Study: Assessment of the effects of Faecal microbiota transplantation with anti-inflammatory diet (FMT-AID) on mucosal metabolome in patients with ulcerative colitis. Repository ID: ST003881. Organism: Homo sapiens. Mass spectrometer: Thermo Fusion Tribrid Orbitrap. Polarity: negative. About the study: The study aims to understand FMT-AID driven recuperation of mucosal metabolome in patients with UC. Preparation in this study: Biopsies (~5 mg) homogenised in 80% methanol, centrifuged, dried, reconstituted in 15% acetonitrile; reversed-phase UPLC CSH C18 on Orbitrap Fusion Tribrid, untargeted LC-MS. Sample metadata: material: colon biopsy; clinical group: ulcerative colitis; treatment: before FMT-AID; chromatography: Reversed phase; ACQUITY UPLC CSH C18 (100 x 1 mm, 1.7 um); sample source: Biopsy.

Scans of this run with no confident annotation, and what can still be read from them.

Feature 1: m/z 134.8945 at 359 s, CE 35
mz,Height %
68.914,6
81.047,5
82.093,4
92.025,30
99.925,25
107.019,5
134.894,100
Likely inorganic or metal-containing ion. A better scan would help confirm this. The spectrum may be mixed.

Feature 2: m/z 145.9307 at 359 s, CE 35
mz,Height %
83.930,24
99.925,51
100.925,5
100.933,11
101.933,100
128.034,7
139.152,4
Likely inorganic or metal-containing ion.

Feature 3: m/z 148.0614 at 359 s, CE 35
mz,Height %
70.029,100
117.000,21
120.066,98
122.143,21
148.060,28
Mass differences fit CO to 120.066. Peaks explained: 120.066 C4H10NO3-, 70.029 C3H4NO-. Best ion formula, uncertain: C5H10NO4-.

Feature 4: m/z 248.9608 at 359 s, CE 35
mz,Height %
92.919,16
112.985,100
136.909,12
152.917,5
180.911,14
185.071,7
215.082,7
Likely inorganic or metal-containing ion. A better scan would help confirm this.

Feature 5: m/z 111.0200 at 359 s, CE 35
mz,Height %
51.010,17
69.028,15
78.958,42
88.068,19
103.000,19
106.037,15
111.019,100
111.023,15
Best ion formula, uncertain: C4H3N2O2-. A better scan would help confirm this. Some main peaks are unassigned, so the spectrum may be mixed.

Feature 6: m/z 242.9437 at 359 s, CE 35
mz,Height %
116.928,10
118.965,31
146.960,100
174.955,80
Likely inorganic or metal-containing ion. A better scan would help confirm this.

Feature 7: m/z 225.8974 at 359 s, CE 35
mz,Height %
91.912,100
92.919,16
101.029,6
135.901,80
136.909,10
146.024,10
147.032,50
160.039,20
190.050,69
Likely inorganic or metal-containing ion.

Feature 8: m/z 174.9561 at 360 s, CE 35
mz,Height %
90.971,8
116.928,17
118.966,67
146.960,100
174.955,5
Probably not a sample metabolite as such: calcium adduct ion, CaC3H3O6-.

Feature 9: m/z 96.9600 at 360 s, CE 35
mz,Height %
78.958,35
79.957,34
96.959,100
Likely inorganic or metal-containing ion.

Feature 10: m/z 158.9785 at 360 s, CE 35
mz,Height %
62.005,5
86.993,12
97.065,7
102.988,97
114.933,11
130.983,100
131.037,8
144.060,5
Probably not a sample metabolite as such: magnesium adduct ion, MgC3H3O6-.

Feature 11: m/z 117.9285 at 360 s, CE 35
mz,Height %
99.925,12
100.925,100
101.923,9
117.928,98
Likely inorganic or metal-containing ion. A better scan would help confirm this.

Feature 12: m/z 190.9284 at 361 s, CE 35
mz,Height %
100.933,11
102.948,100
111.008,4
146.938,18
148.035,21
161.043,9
Likely inorganic or metal-containing ion. The spectrum may be mixed.

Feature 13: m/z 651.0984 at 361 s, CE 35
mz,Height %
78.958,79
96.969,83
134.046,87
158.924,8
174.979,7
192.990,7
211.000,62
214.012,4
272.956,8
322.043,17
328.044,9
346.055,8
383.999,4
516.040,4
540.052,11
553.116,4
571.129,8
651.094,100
Assigned ions: 134.046 C5H4N5-, 96.969 H2O4P-, 78.958 O3P-. C19H25N8O14P2-; most likely C19H26N8O14P2 as [M-H]-. No structure assigned. Class: Pyrimidine nucleotides.
Candidates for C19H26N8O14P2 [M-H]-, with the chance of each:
Nc1ccn(C2OC(COP(=O)(O)OC3C(CO)OC(n4cnc5c(N)ncnc54)C3O)C(OP(=O)(O)O)C2O)c(=O)n1 (0.17)
Nc1ccn(C2OC(COP(=O)(O)OC3C(COP(=O)(O)O)OC(n4cnc5c(N)ncnc54)C3O)C(O)C2O)c(=O)n1 (0.06)
Nc1ccn(C2OC(CO)C(OP(=O)(O)OCC3OC(n4cnc5c(N)ncnc54)C(O)C3OP(=O)(O)O)C2O)c(=O)n1 (in silico) (0.05)
Nc1ccn(C2OC(COP(=O)(O)OC3C(CO)OC(n4cnc5c(N)ncnc54)C3OP(=O)(O)O)C(O)C2O)c(=O)n1 (0.04)
none of these (0.68)

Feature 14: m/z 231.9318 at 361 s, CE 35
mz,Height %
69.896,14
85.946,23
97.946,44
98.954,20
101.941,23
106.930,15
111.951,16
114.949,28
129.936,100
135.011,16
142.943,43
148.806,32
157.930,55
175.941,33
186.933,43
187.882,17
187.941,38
Likely inorganic or metal-containing ion.

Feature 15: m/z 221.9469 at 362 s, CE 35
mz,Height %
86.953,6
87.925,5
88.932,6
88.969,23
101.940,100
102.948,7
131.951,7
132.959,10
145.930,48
Likely inorganic or metal-containing ion.

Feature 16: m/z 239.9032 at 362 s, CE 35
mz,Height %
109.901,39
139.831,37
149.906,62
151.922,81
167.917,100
Likely inorganic or metal-containing ion.

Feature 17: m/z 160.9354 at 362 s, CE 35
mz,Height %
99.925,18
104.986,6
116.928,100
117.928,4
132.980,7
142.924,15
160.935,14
Likely inorganic or metal-containing ion.

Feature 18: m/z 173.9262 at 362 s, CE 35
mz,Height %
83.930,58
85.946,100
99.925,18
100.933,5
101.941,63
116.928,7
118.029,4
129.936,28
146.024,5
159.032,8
Likely inorganic or metal-containing ion.

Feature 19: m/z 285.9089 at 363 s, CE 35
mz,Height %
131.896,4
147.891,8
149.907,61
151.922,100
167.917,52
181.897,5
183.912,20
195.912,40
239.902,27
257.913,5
Likely inorganic or metal-containing ion.

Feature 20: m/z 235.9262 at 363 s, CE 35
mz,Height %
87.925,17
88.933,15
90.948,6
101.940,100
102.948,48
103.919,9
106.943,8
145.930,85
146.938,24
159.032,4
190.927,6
Likely inorganic or metal-containing ion.

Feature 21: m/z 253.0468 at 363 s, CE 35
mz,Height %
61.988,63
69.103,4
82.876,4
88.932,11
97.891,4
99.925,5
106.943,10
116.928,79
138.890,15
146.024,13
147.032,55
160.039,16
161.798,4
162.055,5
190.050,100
Fragment formulas: 162.055 C9H8NO2-, 160.039 C9H6NO2-. Composition C10H9N2O6-; not identified further.

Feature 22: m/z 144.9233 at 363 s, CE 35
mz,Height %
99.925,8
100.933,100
Likely inorganic or metal-containing ion.

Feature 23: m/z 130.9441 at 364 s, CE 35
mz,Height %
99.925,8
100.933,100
Likely inorganic or metal-containing ion.

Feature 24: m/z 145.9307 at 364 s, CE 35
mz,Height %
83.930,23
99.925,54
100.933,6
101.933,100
Likely inorganic or metal-containing ion.

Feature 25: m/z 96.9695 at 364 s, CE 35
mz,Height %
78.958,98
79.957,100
Mass differences fit H2O to 78.958. Composition H2O4P-; not identified further. Possibly formed in the source. The spectrum may be mixed.
